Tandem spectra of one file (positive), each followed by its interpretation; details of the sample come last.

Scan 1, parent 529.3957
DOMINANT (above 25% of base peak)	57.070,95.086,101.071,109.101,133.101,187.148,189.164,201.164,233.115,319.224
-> Low-mass fragments fit 133.101 C10H13+, 109.101 C8H13+, 101.071 C4H9N2O+, 95.086 C7H11+, 57.070 C4H9+. Formula candidates: C27H53N4O6+, score 0.14. RT 5.0 min.

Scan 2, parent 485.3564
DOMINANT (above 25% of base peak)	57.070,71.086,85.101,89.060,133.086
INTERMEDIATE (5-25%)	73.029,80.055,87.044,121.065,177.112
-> Low-mass fragments fit 89.060 C4H9O2+, 87.044 C4H7O2+, 85.101 C6H13+, 73.029 C3H5O2+, 71.086 C5H11+, 57.070 C4H9+. Commonly read as 89.060 (polyethylene glycol unit), though other structures fit. Formula candidates: C26H49N2O6+, score 0.12. RT 4.4 min.

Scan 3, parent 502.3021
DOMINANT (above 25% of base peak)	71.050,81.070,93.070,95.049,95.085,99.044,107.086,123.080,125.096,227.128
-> Low-mass fragments fit 107.086 C8H11+, 95.085 C7H11+, 93.070 C7H9+, 81.070 C6H9+, 71.050 C4H7O+. Formula candidates: C25H44NO9+, score 0.29. RT 3.2 min.

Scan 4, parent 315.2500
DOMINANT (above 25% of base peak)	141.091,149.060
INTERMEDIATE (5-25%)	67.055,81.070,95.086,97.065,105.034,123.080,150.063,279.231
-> Ion C18H35O4+, likely [M+H]+ of C18H34O4; structure open. Likely class: Fatty Acyls. RT 3.7 min.
Peaks: 67.055: C5H7+; 81.070: C6H9+; 95.086: C7H11+; 97.065: C6H9O+; 105.034: C7H5O+; 123.080: C8H11O+; 141.091: C8H13O2+; 279.231: C18H31O2+ (loss of 2 H2O)

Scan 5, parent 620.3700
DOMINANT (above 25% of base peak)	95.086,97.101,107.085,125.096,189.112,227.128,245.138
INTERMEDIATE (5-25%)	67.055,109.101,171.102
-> Low-mass fragments fit 109.101 C8H13+, 107.085 C8H11+, 97.101 C7H13+, 95.086 C7H11+, 67.055 C5H7+. RT 3.8 min.

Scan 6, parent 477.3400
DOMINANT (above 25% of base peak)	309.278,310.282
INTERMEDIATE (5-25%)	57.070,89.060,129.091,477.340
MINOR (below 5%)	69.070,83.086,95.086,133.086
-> Low-mass fragments fit 89.060 C4H9O2+, 57.070 C4H9+. RT 5.3 min.

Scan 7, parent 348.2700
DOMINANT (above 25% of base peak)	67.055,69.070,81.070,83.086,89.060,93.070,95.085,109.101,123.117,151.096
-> Low-mass fragments fit 123.117 C9H15+, 109.101 C8H13+, 95.085 C7H11+, 93.070 C7H9+, 89.060 C4H9O2+, 83.086 C6H11+, 81.070 C6H9+, 69.070 C5H9+, 67.055 C5H7+. Commonly read as 89.060 (polyethylene glycol unit), though other structures fit. RT 4.0 min.

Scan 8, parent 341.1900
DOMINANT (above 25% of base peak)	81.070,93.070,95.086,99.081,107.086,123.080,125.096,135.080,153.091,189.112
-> Low-mass fragments fit 107.086 C8H11+, 95.086 C7H11+, 93.070 C7H9+, 81.070 C6H9+. RT 3.4 min.

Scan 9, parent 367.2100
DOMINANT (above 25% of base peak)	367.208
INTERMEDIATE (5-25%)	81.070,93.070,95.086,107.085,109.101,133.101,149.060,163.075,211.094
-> Ion C18H32NaO6+, likely [M+Na]+ of C18H32O6; structure open. A better scan would help confirm this. RT 3.8 min.
Peaks: 81.070: C6H9+; 93.070: C7H9+; 95.086: C7H11+; 107.085: C8H11+; 109.101: C8H13+; 133.101: C10H13+; 149.060: C9H9O2+; 163.075: C10H11O2+; 211.094: C9H16NaO4+; 367.208: C18H32NaO6+ precursor

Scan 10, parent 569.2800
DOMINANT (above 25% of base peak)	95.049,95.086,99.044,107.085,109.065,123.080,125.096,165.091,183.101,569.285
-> Low-mass fragments fit 107.085 C8H11+, 95.086 C7H11+. Formula candidates: C25H45O14+, score 0.42. RT 3.4 min.

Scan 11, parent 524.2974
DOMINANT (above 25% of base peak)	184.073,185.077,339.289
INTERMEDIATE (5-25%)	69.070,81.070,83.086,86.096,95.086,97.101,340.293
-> Ion C24H47NO9P+, likely [M+H]+ of C24H46NO9P; structure open. RT 4.1 min.
Peaks: 69.070: C5H9+; 81.070: C6H9+; 83.086: C6H11+; 86.096: C5H12N+; 95.086: C7H11+; 97.101: C7H13+; 184.073: C5H15NO4P+; 339.289: C21H39O3+

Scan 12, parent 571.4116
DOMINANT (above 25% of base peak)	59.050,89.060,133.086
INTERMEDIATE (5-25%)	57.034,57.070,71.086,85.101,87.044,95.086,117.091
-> Low-mass fragments fit 95.086 C7H11+, 89.060 C4H9O2+, 87.044 C4H7O2+, 85.101 C6H13+, 71.086 C5H11+, 59.050 C3H7O+, 57.070 C4H9+, 57.034 C3H5O+. Commonly read as 89.060 (polyethylene glycol unit), though other structures fit. RT 5.0 min.

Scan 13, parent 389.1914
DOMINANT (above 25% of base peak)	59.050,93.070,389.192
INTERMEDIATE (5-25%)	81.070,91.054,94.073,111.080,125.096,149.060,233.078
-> Ion C20H30NaO6+, likely [M+Na]+ of C20H30O6; structure open. RT 3.7 min.
Peaks: 59.050: C3H7O+; 81.070: C6H9+; 91.054: C7H7+; 93.070: C7H9+; 111.080: C7H11O+; 125.096: C8H13O+; 149.060: C9H9O2+; 233.078: C11H14NaO4+; 389.192: C20H30NaO6+ precursor

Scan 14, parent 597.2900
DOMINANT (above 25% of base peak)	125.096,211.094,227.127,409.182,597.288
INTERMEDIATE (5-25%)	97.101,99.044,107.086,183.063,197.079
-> Ion formula probably C28H46NaO12+. RT 3.4 min.
Peaks: 97.101: C7H13+; 99.044: C5H7O2+; 107.086: C8H11+; 125.096: C8H13O+; 183.063: C7H12NaO4+; 197.079: C8H14NaO4+; 211.094: C9H16NaO4+; 227.127: C12H19O4+; 409.182: C19H30NaO8+; 597.288: C28H46NaO12+ precursor

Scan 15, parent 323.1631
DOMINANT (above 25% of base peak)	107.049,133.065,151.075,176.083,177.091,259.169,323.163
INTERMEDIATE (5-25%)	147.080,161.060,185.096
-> Formula candidates: C21H23O3+, score 0.79. If C21H23O3+: peaks explained: 185.096 C13H13O+, 177.091 C11H13O2+, 161.060 C10H9O2+, 151.075 C9H11O2+, 147.080 C10H11O+, 133.065 C9H9O+, 107.049 C7H7O+. RT 3.8 min.

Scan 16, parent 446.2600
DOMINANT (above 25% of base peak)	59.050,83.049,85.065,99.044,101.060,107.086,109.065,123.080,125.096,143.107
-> Low-mass fragments fit 107.086 C8H11+, 59.050 C3H7O+. Formula candidates: C18H40NO11+, score 0.09. RT 2.9 min.

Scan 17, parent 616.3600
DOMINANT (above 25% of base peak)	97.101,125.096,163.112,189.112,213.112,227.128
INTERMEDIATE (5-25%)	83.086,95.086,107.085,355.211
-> Low-mass fragments fit 107.085 C8H11+, 97.101 C7H13+, 95.086 C7H11+, 83.086 C6H11+. Formula candidates: C31H55NO9P+, score 0.28. RT 3.7 min.

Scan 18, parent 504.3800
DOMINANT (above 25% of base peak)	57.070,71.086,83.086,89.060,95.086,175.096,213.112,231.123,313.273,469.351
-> Low-mass fragments fit 95.086 C7H11+, 89.060 C4H9O2+, 83.086 C6H11+, 71.086 C5H11+, 57.070 C4H9+. Commonly read as 89.060 (polyethylene glycol unit), though other structures fit. RT 5.2 min.

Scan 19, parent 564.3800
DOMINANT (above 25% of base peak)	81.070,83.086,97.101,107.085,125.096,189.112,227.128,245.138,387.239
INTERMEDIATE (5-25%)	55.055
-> Low-mass fragments fit 107.085 C8H11+, 97.101 C7H13+, 83.086 C6H11+, 81.070 C6H9+, 55.055 C4H7+. RT 3.5 min.

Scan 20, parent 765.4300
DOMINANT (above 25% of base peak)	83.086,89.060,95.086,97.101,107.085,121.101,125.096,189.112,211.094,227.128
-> Low-mass fragments fit 121.101 C9H13+, 107.085 C8H11+, 97.101 C7H13+, 95.086 C7H11+, 89.060 C4H9O2+, 83.086 C6H11+. Commonly read as 89.060 (polyethylene glycol unit), though other structures fit. RT 4.0 min.

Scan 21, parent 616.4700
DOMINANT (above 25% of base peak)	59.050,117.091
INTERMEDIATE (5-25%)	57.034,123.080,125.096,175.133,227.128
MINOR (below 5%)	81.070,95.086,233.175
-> Low-mass fragments fit 59.050 C3H7O+, 57.034 C3H5O+. Formula candidates: C34H67NO6P+, score 0.47. RT 3.5 min.

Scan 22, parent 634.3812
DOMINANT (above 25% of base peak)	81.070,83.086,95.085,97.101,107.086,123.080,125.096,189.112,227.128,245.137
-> Ion formula probably C31H56NO12+. RT 3.5 min.
Peaks: 81.070: C6H9+; 83.086: C6H11+; 95.085: C7H11+; 97.101: C7H13+; 107.086: C8H11+; 123.080: C8H11O+; 125.096: C8H13O+; 189.112: C9H17O4+; 227.128: C12H19O4+; 245.137: C12H21O5+

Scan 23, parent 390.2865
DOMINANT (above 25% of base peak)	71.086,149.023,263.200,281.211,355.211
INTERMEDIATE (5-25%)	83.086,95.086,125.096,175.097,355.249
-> Ion formula probably C20H40NO6+. This ion alone may not settle the call. RT 3.5 min.
Peaks: 71.086: C5H11+; 83.086: C6H11+; 95.086: C7H11+; 125.096: C8H13O+; 149.023: C8H5O3+; 175.097: C8H15O4+; 263.200: C17H27O2+; 281.211: C17H29O3+; 355.249: C20H35O5+ (loss of H2O + NH3)

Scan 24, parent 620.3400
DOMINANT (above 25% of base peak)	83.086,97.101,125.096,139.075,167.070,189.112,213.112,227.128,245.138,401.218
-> Low-mass fragments fit 97.101 C7H13+, 83.086 C6H11+. RT 3.3 min.

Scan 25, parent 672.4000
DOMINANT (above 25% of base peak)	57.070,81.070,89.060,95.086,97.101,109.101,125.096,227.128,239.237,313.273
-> Low-mass fragments fit 109.101 C8H13+, 97.101 C7H13+, 95.086 C7H11+, 89.060 C4H9O2+, 81.070 C6H9+, 57.070 C4H9+. Commonly read as 89.060 (polyethylene glycol unit), though other structures fit. RT 4.0 min.

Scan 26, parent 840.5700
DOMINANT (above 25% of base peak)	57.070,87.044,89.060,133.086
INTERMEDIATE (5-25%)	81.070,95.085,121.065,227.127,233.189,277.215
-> [M+NH4]+ of C42H78O15, probably Triton X-100.14, CC(C)(C)CC(C)(C)c1ccc(OCCOCCOCCOCCOCCOCCOCCOCCOCCOCCOCCOCCOCCOCCO)cc1. Likely class: Benzene and substituted derivatives. RT 4.2 min.
Possible structures for C42H78O15 [M+NH4]+ (probability): Triton X-100.14, CC(C)(C)CC(C)(C)c1ccc(OCCOCCOCCOCCOCCOCCOCCOCCOCCOCCOCCOCCOCCOCCO)cc1 73%; CCCCCCCCc1ccc(OCCOCCOCCOCCOCCOCCOCCOCCOCCOCCOCCOCCOCCOCCO)cc1 3%; other 24%
Peaks: 57.070: C4H9+; 81.070: C6H9+; 87.044: C4H7O2+; 89.060: C4H9O2+; 95.085: C7H11+; 121.065: C8H9O+; 133.086: C6H13O3+; 227.127: C12H19O4+; 233.189: C16H25O+; 277.215: C18H29O2+

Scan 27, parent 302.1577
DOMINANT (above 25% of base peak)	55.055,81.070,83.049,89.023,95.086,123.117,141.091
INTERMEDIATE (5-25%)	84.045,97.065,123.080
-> Ion formula probably C14H24NO6+. A better scan would help confirm this. RT 3.8 min.
Peaks: 55.055: C4H7+; 81.070: C6H9+; 83.049: C5H7O+; 84.045: C4H6NO+; 89.023: C3H5O3+; 95.086: C7H11+; 97.065: C6H9O+; 123.080: C8H11O+; 123.117: C9H15+; 141.091: C8H13O2+

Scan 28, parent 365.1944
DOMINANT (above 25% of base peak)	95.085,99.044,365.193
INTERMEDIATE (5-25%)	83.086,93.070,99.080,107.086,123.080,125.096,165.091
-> Ion formula probably C18H30NaO6+. A better scan would help confirm this. RT 3.3 min.
Peaks: 83.086: C6H11+; 93.070: C7H9+; 95.085: C7H11+; 99.044: C5H7O2+; 99.080: C6H11O+; 107.086: C8H11+; 123.080: C8H11O+; 125.096: C8H13O+; 165.091: C10H13O2+; 365.193: C18H30NaO6+ precursor

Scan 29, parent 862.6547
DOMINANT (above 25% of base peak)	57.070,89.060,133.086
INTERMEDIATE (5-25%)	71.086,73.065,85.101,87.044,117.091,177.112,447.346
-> Low-mass fragments fit 89.060 C4H9O2+, 87.044 C4H7O2+, 85.101 C6H13+, 73.065 C4H9O+, 71.086 C5H11+, 57.070 C4H9+. Commonly read as 89.060 (polyethylene glycol unit), though other structures fit. RT 5.2 min.

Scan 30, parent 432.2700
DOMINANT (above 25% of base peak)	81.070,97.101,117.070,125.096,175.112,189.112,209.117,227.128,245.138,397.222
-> Low-mass fragments fit 117.070 C9H9+, 97.101 C7H13+, 81.070 C6H9+. Formula candidates: C20H38N3O7+, score 0.13. RT 3.0 min.

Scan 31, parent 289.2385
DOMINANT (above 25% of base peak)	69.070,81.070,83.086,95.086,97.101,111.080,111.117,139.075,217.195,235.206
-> Ion C16H33O4+, likely [M+H]+ of C16H32O4; structure open. Likely class: Fatty Acyls. RT 3.1 min.
Possible structures for C16H32O4 [M+H]+ (probability): 10,16-dihydroxyhexadecanoic acid, O=C(O)CCCCCCCCC(O)CCCCCCO 13%; 9,16-dihydroxy-palmitic acid, O=C(O)CCCCCCCC(O)CCCCCCCO 5%; 11,16-dihydroxyhexadecanoic acid, O=C(O)CCCCCCCCCC(O)CCCCCO 3%; other 79%
Peaks: 69.070: C5H9+; 81.070: C6H9+; 83.086: C6H11+; 95.086: C7H11+; 97.101: C7H13+; 111.080: C7H11O+; 111.117: C8H15+; 139.075: C8H11O2+; 217.195: C16H25+ (loss of H8O4); 235.206: C16H27O+ (loss of 3 H2O)

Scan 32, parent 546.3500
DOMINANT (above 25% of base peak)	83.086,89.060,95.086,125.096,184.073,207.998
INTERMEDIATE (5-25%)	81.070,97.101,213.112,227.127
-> Low-mass fragments fit 97.101 C7H13+, 95.086 C7H11+, 89.060 C4H9O2+, 83.086 C6H11+, 81.070 C6H9+. Commonly read as 89.060 (polyethylene glycol unit), though other structures fit. RT 4.1 min.

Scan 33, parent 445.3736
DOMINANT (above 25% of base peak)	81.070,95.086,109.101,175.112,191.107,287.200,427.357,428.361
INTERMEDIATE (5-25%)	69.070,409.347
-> Low-mass fragments fit 109.101 C8H13+, 95.086 C7H11+, 81.070 C6H9+, 69.070 C5H9+. RT 5.3 min.

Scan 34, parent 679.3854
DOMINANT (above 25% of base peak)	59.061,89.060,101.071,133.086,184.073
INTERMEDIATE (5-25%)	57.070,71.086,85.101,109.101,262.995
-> Low-mass fragments fit 109.101 C8H13+, 101.071 C4H9N2O+, 89.060 C4H9O2+, 85.101 C6H13+, 71.086 C5H11+, 59.061 C2H7N2+, 57.070 C4H9+. Commonly read as 89.060 (polyethylene glycol unit), though other structures fit. RT 5.1 min.

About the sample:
Source: Homo sapiens
Acquired on: Q Exactive
Study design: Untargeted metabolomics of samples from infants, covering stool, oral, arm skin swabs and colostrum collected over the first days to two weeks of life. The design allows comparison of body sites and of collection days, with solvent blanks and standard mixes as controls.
Material: oral cavity swab
Method: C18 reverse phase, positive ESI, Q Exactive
Time: day 3
Extract: ethanol-water (9:1)
Repository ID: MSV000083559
